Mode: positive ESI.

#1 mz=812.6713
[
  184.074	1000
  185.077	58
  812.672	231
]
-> Lipid SM 42:3;O2 (C47H91N2O6P, [M+H]+); chains and positions are not fixed. What was isolated is the M+1 isotope of that ion. Retention 565 s.

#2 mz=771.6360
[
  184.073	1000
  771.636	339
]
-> Likely the lipid SM 39:2;O2 (C44H87N2O6P, [M+H]+). Retention 603 s.
Peaks:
m/z 184.073 C5H15NO4P+
m/z 771.636 precursor

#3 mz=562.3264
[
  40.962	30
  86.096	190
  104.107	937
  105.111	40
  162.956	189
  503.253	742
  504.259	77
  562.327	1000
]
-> Likely the lipid LPC 18:0 (C26H54NO7P, [M+K]+). Retention 636 s.
Peaks:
m/z 86.096 C5H12N+
m/z 104.107 C5H14NO+
m/z 162.956 C2H5KO4P+
m/z 503.253 C23H45KO7P+
m/z 562.327 precursor

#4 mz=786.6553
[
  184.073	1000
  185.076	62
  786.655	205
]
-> Likely the lipid SM 40:2;O2 (C45H89N2O6P, [M+H]+). What was isolated is the M+1 isotope of that ion. Retention 617 s.

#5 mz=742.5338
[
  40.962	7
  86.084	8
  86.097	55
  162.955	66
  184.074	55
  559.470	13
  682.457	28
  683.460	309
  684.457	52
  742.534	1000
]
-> C39H78NNaO8P+; most likely C39H78NO8P as [M+Na]+. No structure assigned. Class: Glycerophospholipids. Retention 629 s.
Peaks:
m/z 86.097 C5H12N+
m/z 683.460 C36H69NaO8P+
m/z 684.457 C35H68NNaO8P+
m/z 742.534 precursor

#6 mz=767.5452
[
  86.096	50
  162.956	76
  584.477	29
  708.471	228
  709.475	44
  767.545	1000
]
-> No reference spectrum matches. Formula: undetermined. Precursor loses C3H9N to 708.471. Low-mass fragments fit 86.096 C5H12N+. Retention 633 s.

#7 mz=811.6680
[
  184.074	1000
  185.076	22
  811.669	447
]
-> C47H92N2O6P+; most likely C47H91N2O6P as [M+H]+. No structure assigned. Class: Sphingolipids. Retention 570 s.
Peaks:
m/z 184.074 C5H15NO4P+
m/z 811.669 precursor

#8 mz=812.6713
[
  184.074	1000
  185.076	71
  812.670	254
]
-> Likely the lipid SM 42:3;O2 (C47H91N2O6P, [M+H]+). What was isolated is the M+1 isotope of that ion. Retention 601 s.

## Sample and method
Source: Homo sapiens
MS platform: 6545 Q-TOF LC/MS
Study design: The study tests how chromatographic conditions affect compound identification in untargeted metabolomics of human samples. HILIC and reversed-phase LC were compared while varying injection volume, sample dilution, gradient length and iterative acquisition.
Dose: 10 uL injection
Project: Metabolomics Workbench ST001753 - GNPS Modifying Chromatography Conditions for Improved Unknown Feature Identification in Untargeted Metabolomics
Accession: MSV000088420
